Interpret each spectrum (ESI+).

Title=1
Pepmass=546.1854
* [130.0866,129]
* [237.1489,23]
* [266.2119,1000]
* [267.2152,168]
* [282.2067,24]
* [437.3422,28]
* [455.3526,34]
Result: Formula candidates: C20H36NO14S+ (78% of fragment height). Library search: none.

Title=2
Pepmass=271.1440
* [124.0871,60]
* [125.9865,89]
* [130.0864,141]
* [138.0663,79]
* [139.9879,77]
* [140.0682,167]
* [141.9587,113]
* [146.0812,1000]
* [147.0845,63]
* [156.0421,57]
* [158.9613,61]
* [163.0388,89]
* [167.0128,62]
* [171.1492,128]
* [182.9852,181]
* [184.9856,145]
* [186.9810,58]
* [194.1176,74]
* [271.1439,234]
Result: Fragments with one fitting formula: 124.0871 C6H10N3+. Formula: undetermined. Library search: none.

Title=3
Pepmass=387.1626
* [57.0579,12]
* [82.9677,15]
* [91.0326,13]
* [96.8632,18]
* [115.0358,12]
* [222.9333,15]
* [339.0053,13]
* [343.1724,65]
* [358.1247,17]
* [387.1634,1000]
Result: Ion formula C16H28NaO9+; adduct and structure open. Another ion of the same compound would help confirm this.

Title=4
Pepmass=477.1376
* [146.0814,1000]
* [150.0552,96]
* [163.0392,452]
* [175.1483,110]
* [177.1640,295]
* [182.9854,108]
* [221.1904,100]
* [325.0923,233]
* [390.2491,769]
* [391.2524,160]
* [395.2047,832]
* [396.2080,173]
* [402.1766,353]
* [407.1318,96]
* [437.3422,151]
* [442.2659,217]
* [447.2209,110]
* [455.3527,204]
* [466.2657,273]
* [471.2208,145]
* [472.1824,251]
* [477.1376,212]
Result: Fragments with one fitting formula: 146.0814 C6H12NO3+. Formula: undetermined. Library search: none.

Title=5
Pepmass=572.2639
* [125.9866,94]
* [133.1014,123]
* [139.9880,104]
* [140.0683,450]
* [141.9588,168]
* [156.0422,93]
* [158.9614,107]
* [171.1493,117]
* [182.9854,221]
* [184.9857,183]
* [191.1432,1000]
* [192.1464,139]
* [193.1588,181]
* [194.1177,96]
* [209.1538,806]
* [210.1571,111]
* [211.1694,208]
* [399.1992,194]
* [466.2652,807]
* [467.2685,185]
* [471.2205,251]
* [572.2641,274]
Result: Likely formula C26H41N3O9S ([M+H]+, ion C26H42N3O9S+). Class: Carboxylic acids and derivatives. This scan alone may not settle the call. (p = 0.79).

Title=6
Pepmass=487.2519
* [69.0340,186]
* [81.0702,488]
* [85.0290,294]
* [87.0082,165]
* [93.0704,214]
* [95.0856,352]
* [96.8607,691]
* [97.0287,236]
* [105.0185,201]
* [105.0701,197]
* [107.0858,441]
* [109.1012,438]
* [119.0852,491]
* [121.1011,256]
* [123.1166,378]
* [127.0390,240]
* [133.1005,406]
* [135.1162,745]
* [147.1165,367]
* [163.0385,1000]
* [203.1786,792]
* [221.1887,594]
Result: Fragments with one fitting formula: 109.1012 C8H13+, 107.0858 C8H11+, 81.0702 C6H9+. Formula: undetermined. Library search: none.

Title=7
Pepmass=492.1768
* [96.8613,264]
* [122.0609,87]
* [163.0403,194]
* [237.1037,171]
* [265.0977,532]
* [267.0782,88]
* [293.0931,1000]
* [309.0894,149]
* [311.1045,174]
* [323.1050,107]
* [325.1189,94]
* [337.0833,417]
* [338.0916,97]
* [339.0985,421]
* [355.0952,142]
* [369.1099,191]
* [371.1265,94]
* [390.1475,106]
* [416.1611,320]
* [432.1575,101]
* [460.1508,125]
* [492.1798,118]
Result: Neutral losses: C2H4O2 to 432.1575. Best ion formula, uncertain: C26H26N3O7+. (p = 0.63).

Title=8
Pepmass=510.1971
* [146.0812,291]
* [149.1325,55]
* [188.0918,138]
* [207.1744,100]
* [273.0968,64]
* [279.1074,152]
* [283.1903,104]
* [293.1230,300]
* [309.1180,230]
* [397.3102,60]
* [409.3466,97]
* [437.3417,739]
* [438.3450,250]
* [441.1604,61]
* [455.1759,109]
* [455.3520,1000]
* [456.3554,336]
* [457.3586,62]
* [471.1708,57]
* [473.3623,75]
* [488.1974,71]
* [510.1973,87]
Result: Fragments with one fitting formula: 149.1325 C11H17+, 146.0812 C6H12NO3+. Formula: undetermined. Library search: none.
